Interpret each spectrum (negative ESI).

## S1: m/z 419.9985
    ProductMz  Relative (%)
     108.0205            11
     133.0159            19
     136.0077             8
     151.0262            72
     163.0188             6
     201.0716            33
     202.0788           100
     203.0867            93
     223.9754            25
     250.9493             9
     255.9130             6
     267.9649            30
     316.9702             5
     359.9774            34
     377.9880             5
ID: Mass differences fit C2H4O2 to 359.9774. Fragments with one fitting formula: 108.0205 C4H2N3O-. Formula: undetermined. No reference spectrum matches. It comes off at 1.8 min. Collision energy 40.

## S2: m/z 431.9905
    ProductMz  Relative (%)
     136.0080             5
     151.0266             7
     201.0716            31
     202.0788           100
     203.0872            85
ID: Tentative formulas, best first: C19H15BrNO4S- 0.12. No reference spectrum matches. It comes off at 1.8 min. Collision energy 40.

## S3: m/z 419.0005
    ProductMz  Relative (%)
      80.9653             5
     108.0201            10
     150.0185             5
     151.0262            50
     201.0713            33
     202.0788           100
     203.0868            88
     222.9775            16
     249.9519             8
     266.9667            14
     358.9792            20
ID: Mass differences fit C2H4O2 to 358.9792. Fragments with one fitting formula: 108.0201 C4H2N3O-. Formula: undetermined. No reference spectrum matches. It comes off at 1.9 min. Collision energy 40.

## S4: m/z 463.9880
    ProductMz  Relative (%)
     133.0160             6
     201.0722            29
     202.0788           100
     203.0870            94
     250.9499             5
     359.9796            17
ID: Reads as copper adduct ion (CuC13H16NO12Na-). It comes off at 1.9 min. Collision energy 40.

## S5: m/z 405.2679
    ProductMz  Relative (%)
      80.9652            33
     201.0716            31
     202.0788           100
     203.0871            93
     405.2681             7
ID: Tentative formulas, best first: C21H41O5S- 0.85. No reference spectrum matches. It comes off at 1.9 min. Collision energy 40.

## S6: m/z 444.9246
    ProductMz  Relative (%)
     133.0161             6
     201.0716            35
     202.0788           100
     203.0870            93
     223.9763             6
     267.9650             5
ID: Tentative formulas, best first: C17H12BrCl2O5- 0.60. Top candidate: [M-H]- of C17H13BrCl2O5. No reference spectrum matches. It comes off at 1.9 min. Collision energy 40.

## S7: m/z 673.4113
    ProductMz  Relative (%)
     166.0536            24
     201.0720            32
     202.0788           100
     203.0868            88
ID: Tentative formulas, best first: C34H63N2O7P2- 0.14. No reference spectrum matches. It comes off at 1.9 min. Collision energy 40.

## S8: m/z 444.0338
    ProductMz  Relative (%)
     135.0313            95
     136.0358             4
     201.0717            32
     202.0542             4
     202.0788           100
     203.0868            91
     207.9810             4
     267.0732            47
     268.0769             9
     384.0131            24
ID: Mass differences fit C2H4O2 to 384.0131. Fragments with one fitting formula: 135.0313 C5H3N4O-. Formula: undetermined. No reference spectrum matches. It comes off at 1.9 min. Collision energy 40.

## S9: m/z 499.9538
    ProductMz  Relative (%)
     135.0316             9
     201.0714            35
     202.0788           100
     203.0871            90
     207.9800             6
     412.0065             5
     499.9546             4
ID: Fragments with one fitting formula: 135.0316 C5H3N4O-. Tentative formulas, best first: C22H12BrClNO6- 0.09. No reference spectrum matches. It comes off at 1.9 min. Collision energy 40.

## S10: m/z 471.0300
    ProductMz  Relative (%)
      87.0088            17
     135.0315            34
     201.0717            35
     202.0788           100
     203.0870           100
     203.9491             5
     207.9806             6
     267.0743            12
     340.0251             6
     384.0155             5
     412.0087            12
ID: Fragments with one fitting formula: 135.0315 C5H3N4O-, 87.0088 C3H3O3-. Formula: undetermined. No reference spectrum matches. It comes off at 1.9 min. Collision energy 40.

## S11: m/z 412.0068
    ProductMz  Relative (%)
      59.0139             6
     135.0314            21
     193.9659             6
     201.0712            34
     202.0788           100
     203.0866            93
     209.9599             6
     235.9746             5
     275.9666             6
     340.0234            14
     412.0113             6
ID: Fragments with one fitting formula: 135.0314 C5H3N4O-, 59.0139 C2H3O2-. Formula: undetermined. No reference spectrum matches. It comes off at 1.9 min. Collision energy 40.

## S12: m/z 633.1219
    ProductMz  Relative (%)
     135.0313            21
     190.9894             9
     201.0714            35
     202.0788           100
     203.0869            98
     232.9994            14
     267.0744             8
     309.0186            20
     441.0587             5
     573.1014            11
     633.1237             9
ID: Mass differences fit C2H4O2 to 573.1014. Fragments with one fitting formula: 135.0313 C5H3N4O-. Formula: undetermined. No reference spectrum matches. It comes off at 2.0 min. Collision energy 40.

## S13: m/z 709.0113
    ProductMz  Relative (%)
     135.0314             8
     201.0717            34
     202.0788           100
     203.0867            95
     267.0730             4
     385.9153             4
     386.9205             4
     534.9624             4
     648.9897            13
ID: Mass differences fit C2H4O2 to 648.9897. Fragments with one fitting formula: 135.0314 C5H3N4O-. Formula: undetermined. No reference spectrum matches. It comes off at 2.0 min. Collision energy 40.

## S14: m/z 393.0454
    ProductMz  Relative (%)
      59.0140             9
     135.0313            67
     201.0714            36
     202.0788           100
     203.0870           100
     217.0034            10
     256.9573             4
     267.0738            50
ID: Fragments with one fitting formula: 135.0313 C5H3N4O-, 59.0140 C2H3O2-. Formula: undetermined. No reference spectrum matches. It comes off at 2.0 min. Collision energy 40.

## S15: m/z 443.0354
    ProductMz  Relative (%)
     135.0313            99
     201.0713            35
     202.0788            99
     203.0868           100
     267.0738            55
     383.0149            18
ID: Mass differences fit C2H4O2 to 383.0149. Fragments with one fitting formula: 135.0313 C5H3N4O-. Formula: undetermined. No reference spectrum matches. It comes off at 2.0 min. Collision energy 40.

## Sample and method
Acquired on: Thermo Orbitrap Exploris 120
Preparation in this study: Colon (25 mg) homogenised in cold 80% methanol, dried, reconstituted; HILIC ( Premier ZHILIC) on Orbitrap Exploris 120, negative ESI, m/z 70-1050, pooled QC runs.
Run type: pooled QC
Sample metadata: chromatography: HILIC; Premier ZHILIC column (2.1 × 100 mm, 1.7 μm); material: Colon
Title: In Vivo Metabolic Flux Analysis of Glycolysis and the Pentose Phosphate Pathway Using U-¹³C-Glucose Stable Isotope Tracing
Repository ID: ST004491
